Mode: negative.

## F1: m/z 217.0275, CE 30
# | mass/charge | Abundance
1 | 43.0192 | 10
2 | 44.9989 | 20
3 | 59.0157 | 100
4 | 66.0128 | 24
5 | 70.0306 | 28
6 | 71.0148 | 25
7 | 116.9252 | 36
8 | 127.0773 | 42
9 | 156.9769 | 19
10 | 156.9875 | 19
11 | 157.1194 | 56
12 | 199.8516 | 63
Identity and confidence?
Best ion formula, uncertain: C7H9N2O4S-. A better scan would help confirm this. Some main peaks are unassigned, so the spectrum may be mixed. Observed at 71 s.

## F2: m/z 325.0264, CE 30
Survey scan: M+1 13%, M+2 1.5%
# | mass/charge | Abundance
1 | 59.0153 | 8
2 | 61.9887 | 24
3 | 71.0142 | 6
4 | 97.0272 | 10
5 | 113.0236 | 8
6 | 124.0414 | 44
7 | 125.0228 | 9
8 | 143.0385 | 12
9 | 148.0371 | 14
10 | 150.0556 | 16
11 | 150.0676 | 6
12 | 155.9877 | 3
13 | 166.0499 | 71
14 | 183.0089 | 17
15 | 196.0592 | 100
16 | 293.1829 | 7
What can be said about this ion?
By mass alone: 71.0142 C3H3O2-, 59.0153 C2H3O2-. Observed at 71 s.

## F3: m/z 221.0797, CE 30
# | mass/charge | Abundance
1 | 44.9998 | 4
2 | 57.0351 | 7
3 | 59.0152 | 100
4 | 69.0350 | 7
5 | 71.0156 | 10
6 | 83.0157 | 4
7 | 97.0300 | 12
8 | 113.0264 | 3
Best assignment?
Tentative formulas, best first: C12H13O4- 0.82. Top candidate: [M-H]- of C12H14O4. Assuming C12H13O4-: assigned ions: 97.0300 C5H5O2-, 69.0350 C4H5O-, 59.0152 C2H3O2-, 57.0351 C3H5O-. Observed at 71 s.

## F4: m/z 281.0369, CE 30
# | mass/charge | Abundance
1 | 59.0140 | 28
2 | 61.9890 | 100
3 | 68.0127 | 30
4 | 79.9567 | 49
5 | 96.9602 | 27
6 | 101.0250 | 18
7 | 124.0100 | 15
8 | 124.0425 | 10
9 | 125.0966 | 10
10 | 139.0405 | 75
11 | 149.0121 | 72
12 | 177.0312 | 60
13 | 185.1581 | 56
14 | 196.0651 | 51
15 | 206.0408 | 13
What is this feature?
By mass alone: 68.0127 C3H2NO-, 59.0140 C2H3O2-. The spectrum may be mixed. Observed at 71 s.

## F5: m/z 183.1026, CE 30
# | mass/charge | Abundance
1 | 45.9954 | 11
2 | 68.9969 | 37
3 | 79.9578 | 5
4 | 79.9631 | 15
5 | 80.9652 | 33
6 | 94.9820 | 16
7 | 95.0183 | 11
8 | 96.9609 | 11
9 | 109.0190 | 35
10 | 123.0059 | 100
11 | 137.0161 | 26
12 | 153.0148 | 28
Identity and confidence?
Best ion formula, uncertain: C10H15O3-. May be an in-source fragment. Some main peaks are unassigned, so the spectrum may be mixed. The spectrum may be mixed. Observed at 72 s.

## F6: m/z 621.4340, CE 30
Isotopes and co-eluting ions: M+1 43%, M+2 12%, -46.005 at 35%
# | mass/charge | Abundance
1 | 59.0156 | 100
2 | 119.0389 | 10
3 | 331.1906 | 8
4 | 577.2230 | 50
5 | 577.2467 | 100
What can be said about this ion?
Best ion formula, uncertain: C36H61O8-. Some main peaks are unassigned, so the spectrum may be mixed. Observed at 73 s.

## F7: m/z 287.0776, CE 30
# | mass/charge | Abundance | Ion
1 | 54.0369 | 15 | 
2 | 59.0150 | 4 | 
3 | 61.9903 | 23 | 
4 | 67.0199 | 8 | C4H3O-
5 | 69.0419 | 17 | 
6 | 125.0363 | 100 | C5H5N2O2-
Which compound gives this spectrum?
Best ion formula, uncertain: C13H11N4O4-. This ion alone may not settle the call. (p = 0.82) The spectrum may be mixed. Observed at 74 s.

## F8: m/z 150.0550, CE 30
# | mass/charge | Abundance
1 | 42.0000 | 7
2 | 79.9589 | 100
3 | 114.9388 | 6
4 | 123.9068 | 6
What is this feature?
Best ion formula, uncertain: C8H8NO2-. Some main peaks are unassigned, so the spectrum may be mixed. The spectrum may be mixed. Observed at 75 s.

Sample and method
Species named by the depositors: Galaxea fascicularis, Clavularia inflata
Mass spectrometer: ABI Sciex 6600 TripleTOF
Preparation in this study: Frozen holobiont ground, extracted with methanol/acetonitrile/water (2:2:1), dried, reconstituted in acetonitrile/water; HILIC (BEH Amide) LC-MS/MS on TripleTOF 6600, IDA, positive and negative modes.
Run details: time: 72 h; material: whole coral holobiont; method: HILIC, negative mode; treatment: heat stress (33 °C)
Title: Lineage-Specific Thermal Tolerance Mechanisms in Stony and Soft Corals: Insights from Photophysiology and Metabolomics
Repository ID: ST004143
